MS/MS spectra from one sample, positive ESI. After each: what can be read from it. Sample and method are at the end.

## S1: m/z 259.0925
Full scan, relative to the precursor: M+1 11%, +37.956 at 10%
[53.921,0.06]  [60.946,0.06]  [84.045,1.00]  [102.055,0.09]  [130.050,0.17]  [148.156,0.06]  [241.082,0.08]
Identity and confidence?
[M+H-H2O]+ of C10H16N2O7; a weak lead is Glu-glu, NC(CCC(=O)O)C(=O)NC(CCC(=O)O)C(=O)O or something close to it. Likely class: Carboxylic acids and derivatives. Eluted at 358 s. Collision energy 35.
Annotated peaks: 241.082 = C10H13N2O5+ (loss of H2O); 130.050 = C5H8NO3+ (loss of C5H7NO3); 102.055 = C4H8NO2+ (loss of C6H7NO4); 84.045 = C4H6NO+ (loss of C6H9NO5)
Possible structures (probability): Glu-glu, NC(CCC(=O)O)C(=O)NC(CCC(=O)O)C(=O)O as [M+H-H2O]+ 0.52; PyroGlu-Glu, O=C(O)CCC(NC(=O)C1CCC(=O)N1)C(=O)O as [M+H]+ 0.17; .gamma.-Glutamyl-L-glutamic Acid, NC(CCC(=O)NC(CCC(=O)O)C(=O)O)C(=O)O as [M+H-H2O]+ 0.08; none of these 0.23

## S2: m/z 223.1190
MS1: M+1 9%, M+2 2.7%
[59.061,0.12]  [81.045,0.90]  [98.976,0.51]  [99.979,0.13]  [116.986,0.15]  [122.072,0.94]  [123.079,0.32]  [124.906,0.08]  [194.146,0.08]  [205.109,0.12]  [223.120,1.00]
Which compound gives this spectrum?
Precursor loses H2O to 205.109. Eluted at 357 s. Collision energy 35.

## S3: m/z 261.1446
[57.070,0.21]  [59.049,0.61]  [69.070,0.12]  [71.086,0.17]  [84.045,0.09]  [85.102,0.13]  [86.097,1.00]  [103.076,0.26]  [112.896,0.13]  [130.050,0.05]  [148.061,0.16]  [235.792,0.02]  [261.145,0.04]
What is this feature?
Likely formula C11H20N2O5 ([M+H]+, ion C11H21N2O5+). Likely class: Carboxylic acids and derivatives. The spectrum may be mixed. Eluted at 357 s. Collision energy 35.
Annotated peaks: 261.145 = precursor; 148.061 = C5H10NO4+ (loss of C6H11NO); 130.050 = C5H8NO3+ (loss of C6H13NO2); 103.076 = C5H11O2+ (loss of C6H10N2O3); 86.097 = C5H12N+ (loss of C6H9NO5); 85.102 = C6H13+ (loss of C5H8N2O5); 84.045 = C4H6NO+ (loss of C7H15NO4); 71.086 = C5H11+ (loss of C6H10N2O5); 69.070 = C5H9+ (loss of C6H12N2O5); 59.049 = C3H7O+; 57.070 = C4H9+
Possible structures for C11H20N2O5 [M+H]+ (probability): Isoleucylglutamate, CCC(C)C(N)C(=O)NC(CCC(=O)O)C(=O)O 0.15; Leu-Glu, CC(C)CC(N)C(=O)NC(CCC(=O)O)C(=O)O 0.14; none of these 0.71

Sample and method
Source: Vibrio cholerae
MS platform: Thermo Fusion Orbitrap
Sample: material: bacterial cells; method: hilic pos; strain: N16961 background
Title: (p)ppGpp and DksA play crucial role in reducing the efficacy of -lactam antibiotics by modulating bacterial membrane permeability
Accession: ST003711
